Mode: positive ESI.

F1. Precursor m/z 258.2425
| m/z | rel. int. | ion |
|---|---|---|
| 57.0707 | 5 | C4H9+ |
| 62.0609 | 6 | C2H8NO+ |
| 72.0452 | 5 | C3H6NO+ |
| 80.9485 | 9 |  |
| 82.9454 | 9 |  |
| 104.1073 | 40 | C5H14NO+ |
| 212.2370 | 6 | C14H30N+ |
| 230.2477 | 100 | C14H32NO+ |
| 240.2320 | 35 | C15H30NO+ |
| 258.2425 | 46 | precursor |
Ion C15H32NO2+, likely [M+H]+ of C15H31NO2; structure open. tR 12.4 min.

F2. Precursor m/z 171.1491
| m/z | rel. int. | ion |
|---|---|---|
| 69.0705 | 7 | C5H9+ |
| 72.0450 | 19 | C3H6NO+ |
| 83.0861 | 8 | C6H11+ |
| 89.0714 | 45 | C3H9N2O+ |
| 107.0859 | 4 | C8H11+ |
| 125.0963 | 4 | C8H13O+ |
| 135.1169 | 4 |  |
| 153.0910 | 3 |  |
| 153.1273 | 5 |  |
| 171.1491 | 100 | precursor |
[M+H]+ of C9H18N2O; a weak lead is 3-Cyclohexyl-1,1-dimethylurea, CN(C)C(=O)NC1CCCCC1 or something close to it. tR 11.8 min.
Ranked candidates for C9H18N2O [M+H]+: 3-Cyclohexyl-1,1-dimethylurea, CN(C)C(=O)NC1CCCCC1 (30%) | none of these (70%)

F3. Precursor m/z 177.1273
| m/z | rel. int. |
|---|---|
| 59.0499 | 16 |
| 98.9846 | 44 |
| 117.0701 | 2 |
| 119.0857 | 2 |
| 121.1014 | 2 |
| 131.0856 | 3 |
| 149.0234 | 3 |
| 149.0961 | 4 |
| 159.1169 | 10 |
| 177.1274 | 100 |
Ion formula C12H17O+; adduct and structure open. tR 12.0 min.

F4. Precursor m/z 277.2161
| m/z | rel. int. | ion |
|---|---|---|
| 93.0704 | 27 | C7H9+ |
| 95.0860 | 28 | C7H11+ |
| 121.1014 | 36 | C9H13+ |
| 135.1169 | 25 | C10H15+ |
| 142.0862 | 74 |  |
| 149.1326 | 23 | C11H17+ |
| 188.0917 | 59 |  |
| 207.1378 | 23 | C13H19O2+ |
| 259.2053 | 25 |  |
| 277.2159 | 100 | precursor |
Ion formula C18H29O2+; adduct and structure open. tR 11.9 min.

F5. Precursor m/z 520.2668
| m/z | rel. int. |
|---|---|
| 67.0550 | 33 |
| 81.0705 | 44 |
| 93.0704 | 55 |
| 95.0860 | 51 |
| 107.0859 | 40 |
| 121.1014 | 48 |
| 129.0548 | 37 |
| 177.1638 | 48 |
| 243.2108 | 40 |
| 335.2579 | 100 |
By mass alone: 129.0548 C6H9O3+, 121.1014 C9H13+, 107.0859 C8H11+, 95.0860 C7H11+, 93.0704 C7H9+, 81.0705 C6H9+. tR 12.0 min.

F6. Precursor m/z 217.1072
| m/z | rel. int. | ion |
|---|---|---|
| 57.0707 | 28 | C4H9+ |
| 71.0862 | 41 | C5H11+ |
| 89.0602 | 17 | C4H9O2+ |
| 101.0601 | 14 | C5H9O2+ |
| 105.0372 | 9 |  |
| 111.0444 | 53 | C6H7O2+ |
| 129.0547 | 16 | C6H9O3+ |
| 155.0702 | 100 | C8H11O3+ |
| 173.0809 | 97 | C8H13O4+ |
| 217.1070 | 70 | precursor |
[M+H]+ of C10H16O5; a weak lead is Lactone G (AA-DEG), O=C1CCCCC(=O)OCCOCCO1 or something close to it. tR 12.2 min.
Ranked candidates for C10H16O5 [M+H]+: Lactone G (AA-DEG), O=C1CCCCC(=O)OCCOCCO1 (30%) | none of these (70%)

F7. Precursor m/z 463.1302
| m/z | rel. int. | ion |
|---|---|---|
| 73.0475 | 8 |  |
| 91.0578 | 69 | C4H11S+ |
| 149.0446 | 11 |  |
| 167.0555 | 37 |  |
| 223.0636 | 56 |  |
| 225.0428 | 31 |  |
| 299.0611 | 100 | C16H13NO3S+• |
| 355.0707 | 10 | C19H10F3N2O2+ |
| 359.0280 | 38 |  |
| 360.0281 | 63 |  |
Ion formula probably C23H22F3N2O3S+. Class: Organooxygen compounds. tR 11.6 min.

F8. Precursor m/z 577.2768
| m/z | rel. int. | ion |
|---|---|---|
| 95.0861 | 10 | C7H11+ |
| 98.9846 | 19 | H4O4P+ |
| 107.0859 | 8 | C8H11+ |
| 121.1014 | 12 | C9H13+ |
| 135.1167 | 8 | C10H15+ |
| 155.0104 | 100 | C3H8O5P+ |
| 233.2261 | 9 | C17H29+ |
| 243.2107 | 36 | C18H27+ |
| 261.2212 | 56 | C18H29O+ |
| 335.2579 | 9 |  |
Ion formula probably C27H46O11P+. tR 12.0 min.

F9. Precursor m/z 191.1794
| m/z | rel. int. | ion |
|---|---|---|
| 95.0860 | 25 | C7H11+ |
| 107.0859 | 12 | C8H11+ |
| 109.1015 | 19 | C8H13+ |
| 121.1013 | 24 | C9H13+ |
| 135.1168 | 38 | C10H15+ |
| 149.0233 | 79 |  |
| 149.0447 | 5 |  |
| 149.1324 | 16 | C11H17+ |
| 167.0554 | 24 |  |
| 191.1793 | 100 | precursor |
Ion formula C14H23+; adduct and structure open. tR 11.9 min.

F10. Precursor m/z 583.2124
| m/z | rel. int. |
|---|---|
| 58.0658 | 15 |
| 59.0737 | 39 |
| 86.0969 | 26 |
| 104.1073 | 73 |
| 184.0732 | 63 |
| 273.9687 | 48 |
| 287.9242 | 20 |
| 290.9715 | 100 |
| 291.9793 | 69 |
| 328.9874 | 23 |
By mass alone: 104.1073 C5H14NO+, 86.0969 C5H12N+. Often a marker: 104.1073 (choline); isomers are possible. tR 12.3 min.

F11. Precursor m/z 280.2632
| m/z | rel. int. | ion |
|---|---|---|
| 56.0503 | 9 | C3H6N+ |
| 57.0707 | 8 | C4H9+ |
| 67.0549 | 7 | C5H7+ |
| 81.0705 | 10 | C6H9+ |
| 95.0860 | 11 | C7H11+ |
| 149.0233 | 18 |  |
| 150.0267 | 17 |  |
| 250.2529 | 11 | C17H32N+ |
| 262.2528 | 10 | C18H32N+ |
| 280.2632 | 100 | precursor |
Ion formula probably C18H34NO+. tR 11.8 min.

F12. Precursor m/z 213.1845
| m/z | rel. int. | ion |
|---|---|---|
| 57.0707 | 32 | C4H9+ |
| 69.0706 | 35 | C5H9+ |
| 71.0862 | 26 | C5H11+ |
| 81.0705 | 36 | C6H9+ |
| 83.0861 | 45 | C6H11+ |
| 88.0762 | 100 |  |
| 95.0860 | 31 | C7H11+ |
| 97.1016 | 33 | C7H13+ |
| 177.1637 | 24 | C13H21+ |
| 213.1848 | 69 | precursor |
Ion C13H25O2+, likely [M+H]+ of C13H24O2; structure open. tR 12.4 min.

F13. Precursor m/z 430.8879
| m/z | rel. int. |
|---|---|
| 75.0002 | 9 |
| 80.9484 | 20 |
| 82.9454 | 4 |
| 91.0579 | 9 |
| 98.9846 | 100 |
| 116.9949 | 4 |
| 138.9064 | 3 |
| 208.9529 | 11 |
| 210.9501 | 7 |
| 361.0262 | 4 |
Likely inorganic or metal-containing ion. tR 11.6 min.

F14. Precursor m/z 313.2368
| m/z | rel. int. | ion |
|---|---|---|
| 57.0707 | 25 | C4H9+ |
| 71.0862 | 33 | C5H11+ |
| 91.0548 | 73 | C7H7+ |
| 101.0602 | 30 | C5H9O2+ |
| 111.0444 | 76 | C6H7O2+ |
| 129.0548 | 77 | C6H9O3+ |
| 138.0312 | 34 |  |
| 147.0652 | 32 | C6H11O4+ |
| 149.0233 | 28 |  |
| 313.2369 | 100 | precursor |
Ion formula probably C18H33O4+. tR 11.9 min.

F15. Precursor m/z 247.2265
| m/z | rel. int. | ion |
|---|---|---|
| 57.0707 | 46 | C4H9+ |
| 59.0498 | 4 | C3H7O+ |
| 71.0862 | 53 | C5H11+ |
| 85.1017 | 51 | C6H13+ |
| 89.0602 | 100 |  |
| 98.9845 | 3 |  |
| 99.1173 | 4 |  |
| 107.0706 | 49 | C4H11O3+ |
| 142.0863 | 4 |  |
[M+H]+ of C14H30O3; a weak lead is 2-(2-decoxyethoxy)ethanol, CCCCCCCCCCOCCOCCO or something close to it. Class: Organooxygen compounds. tR 12.2 min.
Ranked candidates for C14H30O3 [M+H]+: 2-(2-decoxyethoxy)ethanol, CCCCCCCCCCOCCOCCO (69%) | none of these (31%)

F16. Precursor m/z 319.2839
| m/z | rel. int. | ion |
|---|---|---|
| 57.0707 | 34 | C4H9+ |
| 71.0862 | 28 | C5H11+ |
| 85.1017 | 20 | C6H13+ |
| 89.0602 | 100 |  |
| 98.9845 | 5 |  |
| 107.0705 | 5 | C4H11O3+ |
| 133.0860 | 10 |  |
| 151.0965 | 12 | C6H15O4+ |
| 207.1378 | 9 |  |
| 301.2162 | 6 |  |
Ion C18H39O4+, likely [M+H]+ of C18H38O4; structure open. tR 12.1 min.
Ranked candidates for C18H38O4 [M+H]+: Triethylene Glycol Monododecyl Ether, CCCCCCCCCCCCOCCOCCOCCO (30%) | none of these (70%)

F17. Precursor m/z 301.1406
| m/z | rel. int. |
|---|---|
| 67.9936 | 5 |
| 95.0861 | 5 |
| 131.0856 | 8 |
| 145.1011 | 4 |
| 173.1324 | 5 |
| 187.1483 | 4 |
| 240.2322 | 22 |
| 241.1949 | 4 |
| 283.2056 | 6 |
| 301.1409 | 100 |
Ion formula probably C16H22NaO4+. tR 11.9 min.

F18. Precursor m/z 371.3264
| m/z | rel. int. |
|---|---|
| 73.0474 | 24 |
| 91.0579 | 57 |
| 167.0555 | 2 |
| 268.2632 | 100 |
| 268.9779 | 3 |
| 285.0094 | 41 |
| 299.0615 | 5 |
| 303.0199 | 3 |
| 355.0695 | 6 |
Likely siloxane background ion. tR 12.0 min.

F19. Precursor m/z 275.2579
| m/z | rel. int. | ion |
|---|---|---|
| 57.0707 | 68 | C4H9+ |
| 71.0862 | 54 | C5H11+ |
| 85.1017 | 100 | C6H13+ |
| 89.0602 | 85 |  |
| 107.0705 | 40 | C4H11O3+ |
| 113.0963 | 93 | C7H13O+ |
| 145.1012 | 26 |  |
| 147.0804 | 27 |  |
| 163.1116 | 64 |  |
| 191.1429 | 76 |  |
[M+H]+ of C16H34O3; probably 2-(2-dodecoxyethoxy)ethanol, CCCCCCCCCCCCOCCOCCO or a near isomer. Class: Organooxygen compounds. tR 12.1 min.
Ranked candidates for C16H34O3 [M+H]+: 2-(2-dodecoxyethoxy)ethanol, CCCCCCCCCCCCOCCOCCO (73%) | none of these (27%)

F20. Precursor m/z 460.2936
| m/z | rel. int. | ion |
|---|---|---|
| 57.0706 | 20 | C4H9+ |
| 71.0861 | 20 | C5H11+ |
| 85.1017 | 17 | C6H13+ |
| 89.0602 | 100 | C4H9O2+ |
| 96.9222 | 10 |  |
| 133.0860 | 66 | C6H13O3+ |
| 177.1122 | 9 | C8H17O4+ |
| 184.0735 | 19 | C9H12O4+• |
| 195.1226 | 60 | C8H19O5+ |
| 363.3101 | 18 |  |
[M+NH4]+ of C20H42O8S; a weak lead is CCCCCCCCCCCCOCCOCCOCCOCCOS(=O)(=O)O or something close to it. Class: Organic sulfuric acids and derivatives. tR 12.2 min.
Ranked candidates for C20H42O8S [M+NH4]+: CCCCCCCCCCCCOCCOCCOCCOCCOS(=O)(=O)O (66%) | none of these (34%)

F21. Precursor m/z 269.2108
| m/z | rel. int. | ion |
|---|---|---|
| 69.0706 | 15 | C5H9+ |
| 81.0705 | 20 | C6H9+ |
| 95.0860 | 26 | C7H11+ |
| 109.1015 | 23 | C8H13+ |
| 113.0964 | 18 | C7H13O+ |
| 121.1014 | 15 | C9H13+ |
| 123.1170 | 15 | C9H15+ |
| 141.1274 | 24 | C9H17O+ |
| 155.1066 | 100 | C9H15O2+ |
| 223.2056 | 25 | C15H27O+ |
A weak lead: FA 16:2;O, C16H28O3, [M+H]+. tR 11.6 min.

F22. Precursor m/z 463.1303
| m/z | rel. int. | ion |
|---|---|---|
| 73.0474 | 10 |  |
| 80.9484 | 8 |  |
| 91.0578 | 43 | C4H11S+ |
| 167.0555 | 46 |  |
| 223.0636 | 83 |  |
| 225.0427 | 47 |  |
| 285.0095 | 17 |  |
| 299.0611 | 100 | C16H13NO3S+• |
| 359.0278 | 23 |  |
| 360.0295 | 53 |  |
Ion formula C23H22F3N2O3S+; adduct and structure open. This scan alone may not settle the call. tR 12.3 min.

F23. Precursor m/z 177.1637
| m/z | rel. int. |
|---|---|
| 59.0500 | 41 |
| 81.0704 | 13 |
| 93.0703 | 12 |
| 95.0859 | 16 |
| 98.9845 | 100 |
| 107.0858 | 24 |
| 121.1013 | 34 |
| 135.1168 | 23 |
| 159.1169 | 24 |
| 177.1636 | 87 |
Ion formula C13H21+; adduct and structure open. Possibly formed in the source. tR 11.6 min.

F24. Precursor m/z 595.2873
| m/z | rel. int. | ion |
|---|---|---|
| 81.0704 | 48 | C6H9+ |
| 93.0704 | 43 | C7H9+ |
| 95.0860 | 52 | C7H11+ |
| 107.0859 | 36 | C8H11+ |
| 121.1014 | 46 | C9H13+ |
| 129.0548 | 39 | C6H9O3+ |
| 155.0104 | 35 | C3H8O5P+ |
| 243.2105 | 59 | C18H27+ |
| 261.2209 | 37 |  |
| 335.2576 | 100 |  |
Ion formula probably C27H48O12P+. Another ion of the same compound would help confirm this. tR 12.0 min.

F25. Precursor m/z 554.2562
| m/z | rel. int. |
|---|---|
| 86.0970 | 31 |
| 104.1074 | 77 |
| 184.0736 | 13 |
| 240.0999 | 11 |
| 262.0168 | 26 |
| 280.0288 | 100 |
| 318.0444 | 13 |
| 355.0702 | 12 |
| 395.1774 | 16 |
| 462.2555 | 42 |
By mass alone: 104.1074 C5H14NO+, 86.0970 C5H12N+. Often a marker: 104.1074 (choline); isomers are possible. tR 12.4 min.

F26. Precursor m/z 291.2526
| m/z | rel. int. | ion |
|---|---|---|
| 57.0707 | 22 | C4H9+ |
| 71.0862 | 18 | C5H11+ |
| 80.9484 | 3 |  |
| 85.1017 | 19 | C6H13+ |
| 89.0602 | 100 |  |
| 107.0705 | 5 | C4H11O3+ |
| 133.0860 | 11 |  |
| 139.0157 | 3 |  |
| 151.0965 | 19 | C6H15O4+ |
| 273.2208 | 3 |  |
[M+H]+ of C16H34O4; a weak lead is 2-[2-(2-decoxyethoxy)ethoxy]ethanol, CCCCCCCCCCOCCOCCOCCO or something close to it. tR 11.9 min.
Ranked candidates for C16H34O4 [M+H]+: 2-[2-(2-decoxyethoxy)ethoxy]ethanol, CCCCCCCCCCOCCOCCOCCO (53%) | 2-[2-(2-decan-2-yloxyethoxy)ethoxy]ethanol, CCCCCCCCC(C)OCCOCCOCCO (4%) | none of these (43%)

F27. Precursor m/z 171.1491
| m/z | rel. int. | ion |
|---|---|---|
| 69.0706 | 5 | C5H9+ |
| 72.0451 | 18 | C3H6NO+ |
| 83.0861 | 7 | C6H11+ |
| 89.0714 | 43 | C3H9N2O+ |
| 107.0858 | 4 | C8H11+ |
| 125.0962 | 4 | C8H13O+ |
| 135.1168 | 3 |  |
| 153.0909 | 4 |  |
| 153.1273 | 4 |  |
| 171.1491 | 100 | precursor |
[M+H]+ of C9H18N2O; a weak lead is 3-Cyclohexyl-1,1-dimethylurea, CN(C)C(=O)NC1CCCCC1 or something close to it. tR 12.3 min.
Ranked candidates for C9H18N2O [M+H]+: 3-Cyclohexyl-1,1-dimethylurea, CN(C)C(=O)NC1CCCCC1 (29%) | none of these (71%)

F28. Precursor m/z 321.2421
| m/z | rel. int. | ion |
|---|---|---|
| 69.0705 | 76 | C5H9+ |
| 81.0704 | 53 | C6H9+ |
| 83.0860 | 43 | C6H11+ |
| 93.0704 | 39 | C7H9+ |
| 95.0860 | 60 | C7H11+ |
| 98.9846 | 54 |  |
| 107.0858 | 39 | C8H11+ |
| 191.1430 | 43 | C13H19O+ |
| 303.2316 | 100 |  |
| 321.2419 | 43 | precursor |
Ion C20H33O3+, likely [M+H]+ of C20H32O3; structure open. tR 11.7 min.

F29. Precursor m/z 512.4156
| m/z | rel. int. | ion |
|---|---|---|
| 57.0707 | 23 | C4H9+ |
| 71.0862 | 25 | C5H11+ |
| 73.0654 | 5 | C4H9O+ |
| 85.1017 | 18 | C6H13+ |
| 89.0602 | 100 | C4H9O2+ |
| 99.1172 | 4 | C7H15+ |
| 107.0706 | 4 |  |
| 117.0913 | 4 | C6H13O2+ |
| 133.0860 | 47 | C6H13O3+ |
| 177.1123 | 8 | C8H17O4+ |
[M+NH4]+ of C26H54O8; a weak lead is Dodecylheptaglycol, CCCCCCCCCCCCOCCOCCOCCOCCOCCOCCOCCO or something close to it. tR 12.1 min.
Ranked candidates for C26H54O8 [M+NH4]+: Dodecylheptaglycol, CCCCCCCCCCCCOCCOCCOCCOCCOCCOCCOCCO (33%) | none of these (67%)

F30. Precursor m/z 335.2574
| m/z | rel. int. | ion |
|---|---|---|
| 67.0549 | 71 | C5H7+ |
| 69.0705 | 36 | C5H9+ |
| 79.0548 | 54 | C6H7+ |
| 81.0704 | 79 | C6H9+ |
| 93.0703 | 100 | C7H9+ |
| 95.0859 | 83 | C7H11+ |
| 107.0858 | 59 | C8H11+ |
| 121.1013 | 60 | C9H13+ |
| 129.0546 | 45 | C6H9O3+ |
| 135.1168 | 31 | C10H15+ |
A weak lead: MG 18:3, C21H36O4, [M+H-H2O]+. tR 12.0 min.

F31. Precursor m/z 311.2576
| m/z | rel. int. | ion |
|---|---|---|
| 57.0343 | 34 | C3H5O+ |
| 57.0707 | 31 | C4H9+ |
| 69.0706 | 71 | C5H9+ |
| 81.0704 | 54 | C6H9+ |
| 83.0861 | 66 | C6H11+ |
| 95.0859 | 52 | C7H11+ |
| 97.1016 | 49 | C7H13+ |
| 121.1013 | 41 | C9H13+ |
| 135.1168 | 35 | C10H15+ |
| 311.2577 | 100 | precursor |
Ion C19H35O3+, likely [M+H-H2O]+ of C19H36O4; structure open. tR 12.1 min.

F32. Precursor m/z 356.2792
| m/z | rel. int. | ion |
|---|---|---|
| 73.0474 | 36 |  |
| 81.0704 | 20 | C6H9+ |
| 91.0578 | 100 |  |
| 95.0860 | 28 | C7H11+ |
| 119.0858 | 24 | C9H11+ |
| 137.0961 | 38 | C9H13O+ |
| 165.0909 | 21 | C10H13O2+ |
| 285.0095 | 26 |  |
| 286.0091 | 61 |  |
| 303.2316 | 30 |  |
Ion C20H38NO4+, likely [M+NH4]+ of C20H34O4; structure open. tR 11.7 min.

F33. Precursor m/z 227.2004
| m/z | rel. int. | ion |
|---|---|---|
| 55.0551 | 21 | C4H7+ |
| 57.0707 | 30 | C4H9+ |
| 69.0706 | 88 | C5H9+ |
| 71.0862 | 24 | C5H11+ |
| 83.0861 | 100 | C6H11+ |
| 85.1017 | 20 | C6H13+ |
| 97.1016 | 81 | C7H13+ |
| 111.1171 | 70 | C8H15+ |
| 125.1326 | 33 | C9H17+ |
| 227.2004 | 27 | precursor |
Ion C14H27O2+, likely [M+H]+ of C14H26O2; structure open. tR 12.0 min.

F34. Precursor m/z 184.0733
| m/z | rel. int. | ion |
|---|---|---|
| 60.0815 | 6 | C3H10N+ |
| 86.0969 | 24 | C5H12N+ |
| 125.0000 | 11 | C2H6O4P+ |
| 166.1230 | 1 |  |
| 184.0733 | 100 | precursor |
Ion formula C5H15NO4P+; adduct and structure open. tR 12.2 min.
Ranked candidates for C5H14NO4P [M]+: Phosphocholine, C[N+](C)(C)CCOP(=O)([O-])O (48%) | none of these (52%)

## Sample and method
Species named by the depositors: Bathymodiolus antarcticus|1684310
Mass spectrometer: Q Exactive
Study design: Spatial metabolomics of deep-sea mussel gill tissue hosting intracellular symbiotic bacteria. The UPLC-MS/MS assay profiles gill filament extracts from several Bathymodiolus and related mussel species, alongside blanks.
Preparation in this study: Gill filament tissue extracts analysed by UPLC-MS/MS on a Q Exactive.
Material: gill filament
Study: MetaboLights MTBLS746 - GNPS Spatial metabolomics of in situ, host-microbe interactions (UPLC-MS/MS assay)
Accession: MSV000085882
